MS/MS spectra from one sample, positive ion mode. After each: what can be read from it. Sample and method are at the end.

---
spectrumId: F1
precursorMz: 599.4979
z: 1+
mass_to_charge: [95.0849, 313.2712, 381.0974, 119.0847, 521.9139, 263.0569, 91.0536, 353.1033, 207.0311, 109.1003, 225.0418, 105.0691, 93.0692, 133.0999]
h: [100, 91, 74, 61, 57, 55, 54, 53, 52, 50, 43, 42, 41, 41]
Ion C39H67O4+, likely [M+H-H2O]+ of C39H68O5; structure open. (p = 0.77). Observed at 9.8 min.
Fragment ions: 91.0536: C7H7+ | 93.0692: C7H9+ | 95.0849: C7H11+ | 105.0691: C8H9+ | 109.1003: C8H13+ | 119.0847: C9H11+ | 133.0999: C10H13+ | 313.2712: C19H37O3+

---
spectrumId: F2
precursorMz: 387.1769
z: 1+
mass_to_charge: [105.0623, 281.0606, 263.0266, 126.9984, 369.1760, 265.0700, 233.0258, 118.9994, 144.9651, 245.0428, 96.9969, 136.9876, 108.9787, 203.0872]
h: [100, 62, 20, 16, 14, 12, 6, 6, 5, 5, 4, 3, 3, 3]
Ion formula probably C22H27O6+. This scan alone may not settle the call. Much of the strong signal is not assigned to this ion. Observed at 9.5 min.

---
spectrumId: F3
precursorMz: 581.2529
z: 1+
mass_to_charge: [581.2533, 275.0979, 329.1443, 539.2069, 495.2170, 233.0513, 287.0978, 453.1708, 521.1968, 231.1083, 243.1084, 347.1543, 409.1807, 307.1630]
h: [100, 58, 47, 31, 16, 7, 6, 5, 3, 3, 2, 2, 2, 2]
Ion formula probably C28H38N4NaO8+. (p = 0.83). Observed at 10.4 min.
Fragment ions: 231.1083: C11H16N2NaO2+ | 233.0513: C9H10N2NaO4+ | 243.1084: C12H16N2NaO2+ | 275.0979: C12H16N2NaO4+ | 287.0978: C13H16N2NaO4+ | 329.1443: C16H22N2NaO4+ | 453.1708: C21H26N4NaO6+ | 495.2170: C24H32N4NaO6+ (loss of C4H6O2) | 521.1968: C25H30N4NaO7+ (loss of C3H8O) | 539.2069: C25H32N4NaO8+ (loss of C3H6) | 581.2533: C28H38N4NaO8+ precursor
Ranked candidates for C28H38N4O8 [M+Na]+: CCOC(=O)c1c(N2CCCC2)[nH]c(=O)c(C(c2c(O)c(C(=O)OCC)c(N3CCCC3)[nH]c2=O)C(C)C)c1O (13%) | CCOC(=O)c1c(C2CCCN2)[nH]c(=O)c(C(c2c(O)c(C(=O)OCC)c(C3CCCN3)[nH]c2=O)C(C)C)c1O (3%) | none of these (84%)

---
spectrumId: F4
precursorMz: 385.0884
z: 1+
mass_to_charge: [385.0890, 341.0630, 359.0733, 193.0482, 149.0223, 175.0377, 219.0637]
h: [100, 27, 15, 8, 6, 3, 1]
[M+H]+ of C20H16O8; a weak lead is O=C1OCCOC(=O)c2ccc(cc2)C(=O)OCCOC(=O)c2ccc1cc2 or something close to it. (p = 0.52). Observed at 10.1 min.
Fragment ions: 149.0223: C8H5O3+ | 175.0377: C10H7O3+ | 193.0482: C10H9O4+ | 341.0630: C18H13O7+ (loss of C2H4O) | 359.0733: C18H15O8+ (loss of C2H2) | 385.0890: C20H17O8+ precursor
Ranked candidates for C20H16O8 [M+H]+: O=C1OCCOC(=O)c2ccc(cc2)C(=O)OCCOC(=O)c2ccc1cc2 (40%) | O=C1OCCOC(=O)c2cccc(c2)C(=O)OCCOC(=O)c2cccc1c2 (5%) | none of these (55%)

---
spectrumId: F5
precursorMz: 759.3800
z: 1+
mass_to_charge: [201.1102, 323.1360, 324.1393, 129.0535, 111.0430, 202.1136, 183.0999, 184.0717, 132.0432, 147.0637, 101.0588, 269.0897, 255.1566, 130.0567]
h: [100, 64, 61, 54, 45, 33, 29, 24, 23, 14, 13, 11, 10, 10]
Low-mass fragments fit 129.0535 C6H9O3+, 111.0430 C6H7O2+, 101.0588 C5H9O2+. Formula: undetermined. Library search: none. Observed at 11.2 min.

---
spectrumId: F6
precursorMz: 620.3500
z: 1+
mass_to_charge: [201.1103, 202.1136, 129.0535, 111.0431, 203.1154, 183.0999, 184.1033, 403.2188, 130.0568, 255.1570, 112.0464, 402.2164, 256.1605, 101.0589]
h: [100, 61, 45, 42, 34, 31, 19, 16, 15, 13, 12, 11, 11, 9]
[M+NH4]+ of C30H48O12; best candidate, uncertain: (AA-BD)3 cyclic, O=C1CCCCC(=O)OCCCCOC(=O)CCCCC(=O)OCCCCOC(=O)CCCCC(=O)OCCCCO1. The selected precursor is its M+2 isotope peak. (p = 0.67). Observed at 10.6 min.

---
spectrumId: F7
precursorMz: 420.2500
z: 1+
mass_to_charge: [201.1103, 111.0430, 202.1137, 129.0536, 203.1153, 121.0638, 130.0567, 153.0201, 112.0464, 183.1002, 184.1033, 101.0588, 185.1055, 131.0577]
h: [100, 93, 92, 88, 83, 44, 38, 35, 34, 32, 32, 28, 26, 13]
Low-mass fragments fit 129.0536 C6H9O3+, 121.0638 C8H9O+, 111.0430 C6H7O2+, 101.0588 C5H9O2+. Formula: undetermined. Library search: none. Observed at 9.6 min.

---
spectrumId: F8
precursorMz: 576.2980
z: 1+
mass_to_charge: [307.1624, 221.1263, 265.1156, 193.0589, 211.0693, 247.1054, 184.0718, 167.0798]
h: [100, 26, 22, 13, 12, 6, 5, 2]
Formula: undetermined. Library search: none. Observed at 9.9 min.

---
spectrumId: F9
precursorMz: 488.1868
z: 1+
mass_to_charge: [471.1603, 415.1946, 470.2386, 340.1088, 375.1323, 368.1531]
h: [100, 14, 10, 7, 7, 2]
Losses from the precursor: NH3 to 471.1603. Candidate ion formulas, none certain: C17H34N3O11S+ (77% of fragment height). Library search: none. Observed at 11.3 min.

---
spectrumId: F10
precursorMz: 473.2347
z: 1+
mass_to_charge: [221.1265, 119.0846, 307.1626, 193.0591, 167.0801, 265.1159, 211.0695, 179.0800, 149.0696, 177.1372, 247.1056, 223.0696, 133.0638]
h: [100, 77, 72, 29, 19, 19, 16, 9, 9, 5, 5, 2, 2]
Low-mass fragments fit 167.0801 C8H11N2O2+, 119.0846 C9H11+. Candidate ion formulas, none certain: C24H33N4O6+ (100% of fragment height). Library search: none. Observed at 10.5 min.

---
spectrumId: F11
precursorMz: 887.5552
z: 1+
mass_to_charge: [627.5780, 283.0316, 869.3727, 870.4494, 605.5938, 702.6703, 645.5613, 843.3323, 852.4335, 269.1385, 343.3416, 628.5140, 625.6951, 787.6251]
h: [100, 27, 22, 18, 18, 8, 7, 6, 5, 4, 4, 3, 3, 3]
A weak lead: PI 38:4, C47H83O13P, [M+H]+. This scan alone may not settle the call. (p = 0.69). Observed at 9.9 min.
Fragment ions: 627.5780: C39H80O3P+ | 645.5613: C38H77O7+

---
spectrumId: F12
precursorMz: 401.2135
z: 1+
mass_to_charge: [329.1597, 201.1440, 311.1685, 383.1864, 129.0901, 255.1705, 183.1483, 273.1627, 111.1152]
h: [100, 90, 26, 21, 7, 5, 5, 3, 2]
Ion formula C20H33O8+; adduct and structure open. This scan alone may not settle the call. Observed at 9.5 min.

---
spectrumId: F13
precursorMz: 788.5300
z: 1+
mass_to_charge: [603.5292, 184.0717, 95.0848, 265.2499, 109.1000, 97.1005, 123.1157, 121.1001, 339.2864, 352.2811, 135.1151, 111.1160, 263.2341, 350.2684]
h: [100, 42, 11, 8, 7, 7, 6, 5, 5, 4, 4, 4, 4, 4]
Low-mass fragments fit 123.1157 C9H15+, 121.1001 C9H13+, 109.1000 C8H13+, 97.1005 C7H13+, 95.0848 C7H11+. Formula: undetermined. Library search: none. Observed at 11.0 min.

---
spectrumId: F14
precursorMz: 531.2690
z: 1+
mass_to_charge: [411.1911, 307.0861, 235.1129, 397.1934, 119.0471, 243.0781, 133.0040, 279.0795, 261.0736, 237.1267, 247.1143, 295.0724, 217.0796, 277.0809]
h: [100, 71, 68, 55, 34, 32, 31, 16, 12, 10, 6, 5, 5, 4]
Ion formula probably C33H39O6+. Another ion of the same compound would help confirm this. Observed at 10.6 min.

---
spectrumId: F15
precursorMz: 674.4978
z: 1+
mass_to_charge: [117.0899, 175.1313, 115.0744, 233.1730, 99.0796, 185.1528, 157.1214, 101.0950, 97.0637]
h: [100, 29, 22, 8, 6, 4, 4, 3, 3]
Likely PPG (11), CC(O)COC(C)COC(C)COC(C)COC(C)COC(C)COC(C)COC(C)COC(C)COC(C)COC(C)CO (C33H68O12, [M+NH4]+). Class: Organooxygen compounds. (p = 0.71). Observed at 10.9 min.
Fragment ions: 99.0796: C6H11O+ | 115.0744: C6H11O2+ | 117.0899: C6H13O2+ | 175.1313: C9H19O3+ | 233.1730: C12H25O4+
Ranked candidates for C33H68O12 [M+NH4]+: PPG (11), CC(O)COC(C)COC(C)COC(C)COC(C)COC(C)COC(C)COC(C)COC(C)COC(C)COC(C)CO (71%) | none of these (29%)

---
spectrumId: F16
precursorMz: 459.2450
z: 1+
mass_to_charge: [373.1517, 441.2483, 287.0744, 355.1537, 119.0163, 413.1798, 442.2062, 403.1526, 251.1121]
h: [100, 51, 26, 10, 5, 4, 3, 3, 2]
Ion formula C25H35N2O6+; adduct and structure open. This scan alone may not settle the call. Observed at 9.4 min.

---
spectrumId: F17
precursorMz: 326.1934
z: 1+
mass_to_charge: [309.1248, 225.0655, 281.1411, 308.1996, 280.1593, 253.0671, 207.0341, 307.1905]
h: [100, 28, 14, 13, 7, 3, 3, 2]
Ion formula C17H28NO5+; adduct and structure open. This scan alone may not settle the call. Much of the strong signal is not assigned to this ion. Observed at 10.0 min.

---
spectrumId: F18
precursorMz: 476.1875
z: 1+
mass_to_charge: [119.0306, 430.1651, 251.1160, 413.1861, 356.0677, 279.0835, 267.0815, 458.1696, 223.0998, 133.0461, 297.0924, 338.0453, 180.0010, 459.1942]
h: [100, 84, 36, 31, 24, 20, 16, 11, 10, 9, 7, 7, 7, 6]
Ion formula probably C24H30NO9+. This scan alone may not settle the call. Observed at 10.4 min.

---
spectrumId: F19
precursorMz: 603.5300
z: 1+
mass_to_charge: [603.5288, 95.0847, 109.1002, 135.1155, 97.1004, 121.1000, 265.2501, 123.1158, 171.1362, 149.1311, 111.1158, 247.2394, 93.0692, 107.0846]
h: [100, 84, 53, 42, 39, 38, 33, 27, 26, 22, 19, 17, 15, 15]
Ion C39H71O4+, likely [M+H-H2O]+ of C39H72O5; structure open. Class: Glycerolipids. (p = 0.89). Observed at 9.8 min.
Fragment ions: 93.0692: C7H9+ | 95.0847: C7H11+ | 97.1004: C7H13+ | 107.0846: C8H11+ | 109.1002: C8H13+ | 111.1158: C8H15+ | 121.1000: C9H13+ | 123.1158: C9H15+ | 135.1155: C10H15+ | 149.1311: C11H17+ | 171.1362: C10H19O2+ | 247.2394: C18H31+ | 265.2501: C18H33O+ | 603.5288: C39H71O4+ precursor

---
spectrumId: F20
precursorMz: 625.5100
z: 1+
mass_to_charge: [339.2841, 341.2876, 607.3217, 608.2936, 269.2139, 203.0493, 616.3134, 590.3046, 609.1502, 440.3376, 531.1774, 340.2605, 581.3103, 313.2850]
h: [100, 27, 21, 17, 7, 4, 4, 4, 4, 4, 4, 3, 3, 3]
Ion formula probably C39H70NaO4+. Another ion of the same compound would help confirm this. (p = 0.84). Observed at 9.8 min.
Fragment ions: 339.2841: C19H40NaO3+

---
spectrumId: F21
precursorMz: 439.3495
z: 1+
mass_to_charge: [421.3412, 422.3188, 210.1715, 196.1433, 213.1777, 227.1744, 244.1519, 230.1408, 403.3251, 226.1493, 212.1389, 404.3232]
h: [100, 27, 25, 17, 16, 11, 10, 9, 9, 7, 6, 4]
Ion formula probably C25H47N2O4+. Observed at 9.6 min.

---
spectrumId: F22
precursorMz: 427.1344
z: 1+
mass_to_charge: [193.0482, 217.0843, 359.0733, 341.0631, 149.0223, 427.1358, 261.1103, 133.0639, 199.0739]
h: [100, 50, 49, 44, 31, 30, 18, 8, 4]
Ion C23H23O8+, likely [M+H]+ of C23H22O8; structure open. (p = 0.80). Observed at 11.1 min.
Fragment ions: 133.0639: C9H9O+ | 149.0223: C8H5O3+ | 193.0482: C10H9O4+ | 199.0739: C13H11O2+ | 217.0843: C13H13O3+ | 261.1103: C15H17O4+ | 341.0631: C18H13O7+ (loss of C5H10O) | 359.0733: C18H15O8+ (loss of C5H8) | 427.1358: C23H23O8+ precursor

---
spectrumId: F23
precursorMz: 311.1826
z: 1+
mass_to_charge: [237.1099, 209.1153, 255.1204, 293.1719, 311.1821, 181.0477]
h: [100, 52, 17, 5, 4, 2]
Ion C17H27O5+, likely [M+H]+ of C17H26O5; structure open. (p = 0.83). Observed at 9.5 min.
Fragment ions: 209.1153: C12H17O3+ | 237.1099: C13H17O4+ (loss of C4H10O) | 255.1204: C13H19O5+ (loss of C4H8) | 293.1719: C17H25O4+ (loss of H2O) | 311.1821: C17H27O5+ precursor

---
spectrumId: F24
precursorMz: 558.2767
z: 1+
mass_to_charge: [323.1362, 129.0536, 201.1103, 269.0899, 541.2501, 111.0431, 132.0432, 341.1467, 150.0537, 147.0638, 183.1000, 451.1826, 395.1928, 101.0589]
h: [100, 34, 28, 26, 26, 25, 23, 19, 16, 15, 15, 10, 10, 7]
Ion C29H40N3O8+, likely [M+NH4]+ of C29H36N2O8; structure open. (p = 0.80). Observed at 9.9 min.
Fragment ions: 101.0589: C5H9O2+ | 111.0431: C6H7O2+ | 129.0536: C6H9O3+ | 132.0432: C8H6NO+ | 147.0638: C6H11O4+ | 150.0537: C8H8NO2+ | 183.1000: C10H15O3+ | 201.1103: C10H17O4+ | 269.0899: C15H13N2O3+ | 323.1362: C19H19N2O3+ | 341.1467: C19H21N2O4+ | 395.1928: C23H27N2O4+ | 541.2501: C29H37N2O8+ (loss of NH3)

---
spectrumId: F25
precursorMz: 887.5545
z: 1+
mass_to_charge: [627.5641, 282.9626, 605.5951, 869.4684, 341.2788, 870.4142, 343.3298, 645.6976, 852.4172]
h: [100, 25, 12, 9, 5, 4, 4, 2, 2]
Probably PI 36:1, C45H85O13P, as [M+Na]+. This scan alone may not settle the call. (p = 0.79). Observed at 11.0 min.
Fragment ions: 341.2788: C22H38NaO+

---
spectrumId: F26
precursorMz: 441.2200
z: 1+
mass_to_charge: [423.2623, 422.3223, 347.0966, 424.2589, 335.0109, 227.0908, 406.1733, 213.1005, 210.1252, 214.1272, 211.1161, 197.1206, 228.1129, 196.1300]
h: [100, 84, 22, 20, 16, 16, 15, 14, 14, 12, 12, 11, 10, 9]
Ion formula probably C24H34NaO6+. This scan alone may not settle the call. Much of the strong signal is not assigned to this ion. Observed at 9.6 min.

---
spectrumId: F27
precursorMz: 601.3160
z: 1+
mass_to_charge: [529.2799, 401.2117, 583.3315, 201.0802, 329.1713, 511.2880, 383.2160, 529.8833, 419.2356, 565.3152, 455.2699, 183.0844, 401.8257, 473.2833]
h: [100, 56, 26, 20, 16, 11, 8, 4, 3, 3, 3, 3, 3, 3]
Ion formula C30H49O12+; adduct and structure open. This scan alone may not settle the call. Observed at 10.6 min.

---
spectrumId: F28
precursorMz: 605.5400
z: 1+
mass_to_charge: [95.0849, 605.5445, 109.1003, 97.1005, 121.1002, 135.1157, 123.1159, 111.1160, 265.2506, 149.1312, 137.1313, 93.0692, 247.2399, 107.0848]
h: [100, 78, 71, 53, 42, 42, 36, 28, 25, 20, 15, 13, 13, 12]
Low-mass fragments fit 149.1312 C11H17+, 137.1313 C10H17+, 135.1157 C10H15+, 123.1159 C9H15+, 121.1002 C9H13+, 111.1160 C8H15+, 109.1003 C8H13+, 107.0848 C8H11+, 97.1005 C7H13+, 95.0849 C7H11+, 93.0692 C7H9+. Candidate ion formulas, none certain: C34H73N2O6+ (98% of fragment height). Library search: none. Observed at 10.8 min.

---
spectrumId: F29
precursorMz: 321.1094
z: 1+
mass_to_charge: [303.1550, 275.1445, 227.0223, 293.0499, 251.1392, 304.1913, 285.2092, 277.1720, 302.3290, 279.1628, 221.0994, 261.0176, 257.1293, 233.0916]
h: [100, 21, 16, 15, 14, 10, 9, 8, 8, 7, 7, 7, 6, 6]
Ion formula C20H17O4+; adduct and structure open. This scan alone may not settle the call. Much of the strong signal is not assigned to this ion. Observed at 9.4 min.

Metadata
Organism: Homo sapiens
Acquired on: LTQ Orbitrap Velos
Preparation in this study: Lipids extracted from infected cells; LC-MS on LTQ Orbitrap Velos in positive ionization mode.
Method: lipidomics, positive ionization, LTQ Orbitrap Velos
Dose: MOI 5
Strain: 2B4
Time: 48 h post-infection
Treatment: icSARS-CoV delta ORF6 mutant infection
Material: cells
Dataset: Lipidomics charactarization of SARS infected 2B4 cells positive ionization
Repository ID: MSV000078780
